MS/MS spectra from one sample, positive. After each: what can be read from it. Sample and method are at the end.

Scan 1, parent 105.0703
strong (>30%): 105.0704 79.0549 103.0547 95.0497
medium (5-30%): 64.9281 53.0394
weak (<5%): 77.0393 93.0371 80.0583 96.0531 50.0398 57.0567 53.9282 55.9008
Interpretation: Composition C8H9+; not identified further. Possibly formed in the source. Observed at 12.4 min. Energy setting: 55.

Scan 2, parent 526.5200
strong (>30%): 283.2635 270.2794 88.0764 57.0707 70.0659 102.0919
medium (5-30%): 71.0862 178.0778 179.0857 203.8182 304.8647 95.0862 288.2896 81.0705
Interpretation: Small ions: 102.0919 C5H12NO+, 95.0862 C7H11+, 88.0764 C4H10NO+, 81.0705 C6H9+, 71.0862 C5H11+. No confident formula. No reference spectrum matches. Observed at 12.3 min. Energy setting: 55.

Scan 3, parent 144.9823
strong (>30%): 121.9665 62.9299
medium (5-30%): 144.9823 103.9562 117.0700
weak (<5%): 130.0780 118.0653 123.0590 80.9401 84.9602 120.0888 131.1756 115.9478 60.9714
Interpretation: Reads as inorganic or metal-containing ion. This scan alone may not settle the call. Estimated probability 0.78. Observed at 12.3 min. Energy setting: 55.

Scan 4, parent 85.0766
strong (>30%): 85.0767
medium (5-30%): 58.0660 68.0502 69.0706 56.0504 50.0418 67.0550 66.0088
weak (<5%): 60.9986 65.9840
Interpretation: C4H9N2+; most likely C4H8N2 as [M+H]+. No structure assigned. Estimated probability 0.84. Observed at 12.3 min. Energy setting: 55.
Peaks: 85.0767 C4H9N2+ (precursor) | 68.0502 C4H6N+ (NH3 lost) | 58.0660 C3H8N+ (HCN lost) | 56.0504 C3H6N+ (CH3N lost)
Chance of each structure for C4H8N2 [M+H]+: Dimethylaminoacetonitrile, CN(C)CC#N (0.14) | 2-methyl-4,5-dihydro-1H-imidazole, CC1=NCCN1 (0.04) | not listed (0.82)

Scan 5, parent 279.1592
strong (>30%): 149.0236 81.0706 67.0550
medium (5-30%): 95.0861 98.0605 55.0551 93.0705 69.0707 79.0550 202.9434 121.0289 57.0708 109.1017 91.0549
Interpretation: Composition C16H23O4+; not identified further. This scan alone may not settle the call. Estimated probability 0.95. Observed at 12.4 min. Energy setting: 55.
Peaks: 149.0236 C8H5O3+ | 121.0289 C7H5O2+ | 109.1017 C8H13+ | 95.0861 C7H11+ | 93.0705 C7H9+ | 91.0549 C7H7+ | 81.0706 C6H9+ | 79.0550 C6H7+ | 69.0707 C5H9+ | 67.0550 C5H7+ | 57.0708 C4H9+ | 55.0551 C4H7+

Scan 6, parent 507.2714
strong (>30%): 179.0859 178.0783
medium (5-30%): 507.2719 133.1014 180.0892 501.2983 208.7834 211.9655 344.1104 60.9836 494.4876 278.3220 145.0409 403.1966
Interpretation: Tentatively CCCc1ccc(C2OC(C(O)CO)C3OC(c4ccc(CCC)cc4)OC(CCC)C3O2)cc1 (C29H40O6, [M+Na]+). This ion alone may not settle the call. Estimated probability 0.55. Observed at 12.4 min. Energy setting: 55.
Peaks: 507.2719 C29H40NaO6+ (precursor) | 179.0859 C14H11+ | 178.0783 C14H10+• | 133.1014 C10H13+

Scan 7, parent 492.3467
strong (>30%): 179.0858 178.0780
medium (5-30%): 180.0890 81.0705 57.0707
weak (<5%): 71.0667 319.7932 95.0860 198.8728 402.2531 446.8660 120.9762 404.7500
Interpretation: Tentative formulas, best first: C32H46NO3+ 0.55. If C32H46NO3+: fragment formulas: 179.0858 C14H11+, 81.0705 C6H9+, 57.0707 C4H9+. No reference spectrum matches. Observed at 12.2 min. Energy setting: 55.

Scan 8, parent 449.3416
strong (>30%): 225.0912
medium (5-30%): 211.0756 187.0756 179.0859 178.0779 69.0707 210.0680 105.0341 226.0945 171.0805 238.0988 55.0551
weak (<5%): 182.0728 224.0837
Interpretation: Ion formula probably C31H45O2+. Estimated probability 0.70. Observed at 12.4 min. Energy setting: 55.
Peaks: 225.0912 C15H13O2+ | 211.0756 C14H11O2+ | 187.0756 C12H11O2+ | 179.0859 C14H11+ | 171.0805 C12H11O+ | 105.0341 C7H5O+ | 69.0707 C5H9+ | 55.0551 C4H7+
Chance of each structure: CC(=CCC1=C(C)C(=O)c2ccccc2C1=O)CCC=C(C)CCCC(C)CCCC(C)C as [M+H]+ (0.21) | CC1=C(C=CC(C)(O)CCCC(C)CCCC(C)CCCC(C)C)C(=O)c2ccccc2C1=O as [M+H-H2O]+ (0.07) | not listed (0.72)

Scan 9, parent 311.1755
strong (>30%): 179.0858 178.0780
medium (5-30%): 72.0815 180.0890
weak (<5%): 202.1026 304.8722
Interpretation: [M+H]+ of C19H22N2O2; a weak lead is NCCCCNC(=O)OCC1c2ccccc2-c2ccccc21 or something close to it. Estimated probability 0.52. Observed at 12.4 min. Energy setting: 55.
Peaks: 179.0858 C14H11+ | 178.0780 C14H10+• | 72.0815 C4H10N+
Chance of each structure for C19H22N2O2 [M+H]+: NCCCCNC(=O)OCC1c2ccccc2-c2ccccc21 (0.46) | not listed (0.54)

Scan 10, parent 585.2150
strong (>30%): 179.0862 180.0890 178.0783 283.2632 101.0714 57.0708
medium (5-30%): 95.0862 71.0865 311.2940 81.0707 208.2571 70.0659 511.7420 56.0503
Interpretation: C35H34KN2O4+; most likely C35H34N2O4 as [M+K]+. No structure assigned. This ion alone may not settle the call. Estimated probability 0.81. Observed at 12.4 min. Energy setting: 55.
Peaks: 179.0862 C14H11+ | 178.0783 C14H10+• | 101.0714 C4H9N2O+ | 95.0862 C7H11+ | 81.0707 C6H9+ | 71.0865 C5H11+ | 70.0659 C4H8N+ | 57.0708 C4H9+ | 56.0503 C3H6N+

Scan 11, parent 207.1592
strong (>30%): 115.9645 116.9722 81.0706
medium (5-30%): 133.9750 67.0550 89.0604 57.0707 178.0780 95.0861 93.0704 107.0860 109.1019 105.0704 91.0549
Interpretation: Ion formula probably C10H23O4+. The call may need more than this one scan. Much of the strong signal is not assigned to this ion. Observed at 12.4 min. Energy setting: 55.

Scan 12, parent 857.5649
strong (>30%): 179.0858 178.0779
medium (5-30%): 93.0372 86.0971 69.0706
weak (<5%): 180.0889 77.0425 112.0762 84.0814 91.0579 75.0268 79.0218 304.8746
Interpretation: Small ions: 86.0971 C5H12N+, 69.0706 C5H9+. No confident formula. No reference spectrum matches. Observed at 12.3 min. Energy setting: 55.

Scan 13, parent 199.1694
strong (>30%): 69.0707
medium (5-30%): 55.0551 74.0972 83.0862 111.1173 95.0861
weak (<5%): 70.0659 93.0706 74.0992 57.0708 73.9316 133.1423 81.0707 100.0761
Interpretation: C12H23O2+; most likely C12H22O2 as [M+H]+. No structure assigned. Estimated probability 0.86. Observed at 12.4 min. Energy setting: 55.
Peaks: 111.1173 C8H15+ (C4H8O2 lost) | 95.0861 C7H11+ | 93.0706 C7H9+ | 83.0862 C6H11+ | 69.0707 C5H9+ | 55.0551 C4H7+

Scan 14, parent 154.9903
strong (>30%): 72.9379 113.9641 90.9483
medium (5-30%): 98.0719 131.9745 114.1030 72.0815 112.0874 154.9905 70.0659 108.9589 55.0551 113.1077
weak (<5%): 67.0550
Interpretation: No confident formula. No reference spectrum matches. Observed at 12.4 min. Energy setting: 55.

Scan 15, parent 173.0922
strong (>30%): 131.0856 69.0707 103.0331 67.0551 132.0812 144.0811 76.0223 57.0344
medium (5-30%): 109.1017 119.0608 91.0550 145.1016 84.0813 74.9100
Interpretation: Losses from the precursor: 3 H2O to 119.0608. Small ions: 84.0813 C5H10N+. Possible markers: 84.0813 (lysine or pipecolate immonium). No confident formula. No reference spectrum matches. Observed at 12.3 min. Energy setting: 55.

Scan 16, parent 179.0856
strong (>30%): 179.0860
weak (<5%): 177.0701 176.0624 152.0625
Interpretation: Composition C14H11+; not identified further. Possibly formed in the source. Observed at 12.4 min. Energy setting: 55.

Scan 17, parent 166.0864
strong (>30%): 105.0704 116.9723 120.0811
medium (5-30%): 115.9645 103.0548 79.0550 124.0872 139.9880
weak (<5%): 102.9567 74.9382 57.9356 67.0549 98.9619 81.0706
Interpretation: C9H12NO2+; most likely C9H11NO2 as [M+H]+. No structure assigned. Estimated probability 0.78. Observed at 12.2 min. Energy setting: 55.
Peaks: 120.0811 C8H10N+ (CH2O2 lost) | 105.0704 C8H9+ (CH3NO2 lost) | 103.0548 C8H7+ (CH5NO2 lost) | 79.0550 C6H7+ (C3H5NO2 lost)

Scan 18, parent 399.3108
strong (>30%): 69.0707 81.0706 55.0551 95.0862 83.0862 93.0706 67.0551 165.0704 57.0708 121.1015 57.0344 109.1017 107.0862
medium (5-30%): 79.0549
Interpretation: C23H43O5+; most likely C23H42O5 as [M+H]+. No structure assigned. Estimated probability 0.97. Observed at 12.3 min. Energy setting: 55.
Peaks: 121.1015 C9H13+ | 109.1017 C8H13+ | 107.0862 C8H11+ | 95.0862 C7H11+ | 93.0706 C7H9+ | 83.0862 C6H11+ | 81.0706 C6H9+ | 79.0549 C6H7+ | 69.0707 C5H9+ | 67.0551 C5H7+ | 57.0708 C4H9+ | 57.0344 C3H5O+ | 55.0551 C4H7+

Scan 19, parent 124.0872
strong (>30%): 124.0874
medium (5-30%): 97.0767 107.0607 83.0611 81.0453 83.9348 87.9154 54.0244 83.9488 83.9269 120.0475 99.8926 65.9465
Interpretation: Ion formula probably C6H10N3+. Observed at 12.3 min. Energy setting: 55.

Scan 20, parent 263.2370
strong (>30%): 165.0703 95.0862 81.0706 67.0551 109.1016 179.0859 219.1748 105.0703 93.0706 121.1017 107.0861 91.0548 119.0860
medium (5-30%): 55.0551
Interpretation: Small ions: 121.1017 C9H13+, 119.0860 C9H11+, 109.1016 C8H13+, 107.0861 C8H11+, 105.0703 C8H9+, 95.0862 C7H11+, 93.0706 C7H9+, 91.0548 C7H7+, 81.0706 C6H9+. Possible markers: 91.0548 (benzyl or tropylium). No confident formula. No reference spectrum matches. Observed at 12.3 min. Energy setting: 55.

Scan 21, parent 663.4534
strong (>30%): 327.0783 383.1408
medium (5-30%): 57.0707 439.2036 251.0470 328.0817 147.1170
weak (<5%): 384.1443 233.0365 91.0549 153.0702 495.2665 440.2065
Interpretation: C42H64O4P+; most likely C42H63O4P as [M+H]+. No structure assigned. Observed at 12.3 min. Energy setting: 55.

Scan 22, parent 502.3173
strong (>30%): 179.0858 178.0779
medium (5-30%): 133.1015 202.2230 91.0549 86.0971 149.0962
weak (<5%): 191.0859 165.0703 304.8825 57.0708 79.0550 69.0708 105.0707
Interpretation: Tentatively CCCc1ccc(C2OC(C(O)CO)C3OC(c4ccc(CCC)cc4)OC(CCC)C3O2)cc1 (C29H40O6, [M+NH4]+). Estimated probability 0.60. Observed at 12.3 min. Energy setting: 55.
Peaks: 191.0859 C15H11+ | 179.0858 C14H11+ | 178.0779 C14H10+• | 165.0703 C13H9+ | 149.0962 C10H13O+ | 133.1015 C10H13+ | 91.0549 C7H7+
Chance of each structure for C29H40O6 [M+NH4]+: CCCc1ccc(C2OC(C(O)CO)C3OC(c4ccc(CCC)cc4)OC(CCC)C3O2)cc1 (0.60) | not listed (0.40)

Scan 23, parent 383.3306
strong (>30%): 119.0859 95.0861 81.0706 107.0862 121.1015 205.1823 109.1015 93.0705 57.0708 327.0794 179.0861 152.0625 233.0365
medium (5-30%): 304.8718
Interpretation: C27H43O+; most likely C27H42O as [M+H]+. No structure assigned. Estimated probability 0.72. Observed at 12.3 min. Energy setting: 55.
Peaks: 121.1015 C9H13+ | 119.0859 C9H11+ | 109.1015 C8H13+ | 107.0862 C8H11+ | 95.0861 C7H11+ | 93.0705 C7H9+ | 81.0706 C6H9+ | 57.0708 C4H9+
Chance of each structure for C27H42O [M+H]+: CC(=CC=CC(C)C1CCC2C3CC=C4CCCCC4(C)C3CCC12C)CO (0.05) | CC12CCC(O)CC1=CCC1C2CCC2(C)C(CCC3=CCCCC3)CCC12 (0.05) | C=C1C=C2C3(CCC(CCCO)C3)CC3(CCCC3)C(C)C2(C)C2C1C2(C)C (0.04) | not listed (0.86)

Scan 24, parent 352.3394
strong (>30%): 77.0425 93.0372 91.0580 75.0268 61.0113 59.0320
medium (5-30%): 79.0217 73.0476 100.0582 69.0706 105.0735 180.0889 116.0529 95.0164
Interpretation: Small ions: 69.0706 C5H9+. No confident formula. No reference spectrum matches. Observed at 12.4 min. Energy setting: 55.

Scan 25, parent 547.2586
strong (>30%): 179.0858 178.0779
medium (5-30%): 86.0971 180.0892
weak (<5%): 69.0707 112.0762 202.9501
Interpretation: Ion formula probably C35H35N2O4+. Estimated probability 0.87. Observed at 12.3 min. Energy setting: 55.
Peaks: 179.0858 C14H11+ | 178.0779 C14H10+• | 86.0971 C5H12N+ | 69.0707 C5H9+

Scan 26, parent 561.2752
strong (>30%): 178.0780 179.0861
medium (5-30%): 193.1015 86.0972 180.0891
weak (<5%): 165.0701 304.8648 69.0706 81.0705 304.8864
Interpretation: Tentative formulas, best first: C36H37N2O4+ 0.59. The first would be C36H36N2O4 as [M+H]+. If C36H37N2O4+: main product ions: 193.1015 C15H13+, 179.0861 C14H11+, 165.0701 C13H9+, 86.0972 C5H12N+. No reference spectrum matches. Observed at 12.3 min. Energy setting: 55.

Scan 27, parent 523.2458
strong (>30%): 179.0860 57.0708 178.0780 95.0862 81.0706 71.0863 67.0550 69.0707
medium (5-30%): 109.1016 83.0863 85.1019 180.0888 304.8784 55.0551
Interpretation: Tentatively CCCc1ccc(C2OC(C(O)CO)C3OC(c4ccc(CCC)cc4)OC(CCC)C3O2)cc1 (C29H40O6, [M+K]+). This ion alone may not settle the call. Estimated probability 0.56. Observed at 12.4 min. Energy setting: 55.
Peaks: 179.0860 C14H11+ | 178.0780 C14H10+• | 109.1016 C8H13+ | 95.0862 C7H11+ | 85.1019 C6H13+ | 83.0863 C6H11+ | 81.0706 C6H9+ | 71.0863 C5H11+ | 69.0707 C5H9+ | 67.0550 C5H7+ | 57.0708 C4H9+ | 55.0551 C4H7+

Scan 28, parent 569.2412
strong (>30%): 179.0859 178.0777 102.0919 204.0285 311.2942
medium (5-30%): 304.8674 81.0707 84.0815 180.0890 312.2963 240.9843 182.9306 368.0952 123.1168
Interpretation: C35H34N2NaO4+; most likely C35H34N2O4 as [M+Na]+. No structure assigned. This ion alone may not settle the call. Estimated probability 0.81. Observed at 12.2 min. Energy setting: 55.
Peaks: 204.0285 C8H7NNaO4+ | 179.0859 C14H11+ | 178.0777 C14H10+• | 123.1168 C9H15+ | 102.0919 C5H12NO+ | 84.0815 C5H10N+ | 81.0707 C6H9+

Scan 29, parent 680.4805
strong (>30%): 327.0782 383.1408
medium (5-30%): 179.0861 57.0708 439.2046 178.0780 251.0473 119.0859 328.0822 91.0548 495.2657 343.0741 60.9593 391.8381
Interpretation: Ion formula probably C42H67NO4P+. Observed at 12.4 min. Energy setting: 55.

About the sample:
Source: Bacteroides thetaiotaomicron
Instrument: Thermo Q-Exactive HF
Treatment: 13C-labelled inulin tracer
Time: 24 h
Method: Fmoc-derivatization-LC-HRMS
Material: microbial cells
Strain: ATCC 29148
Title: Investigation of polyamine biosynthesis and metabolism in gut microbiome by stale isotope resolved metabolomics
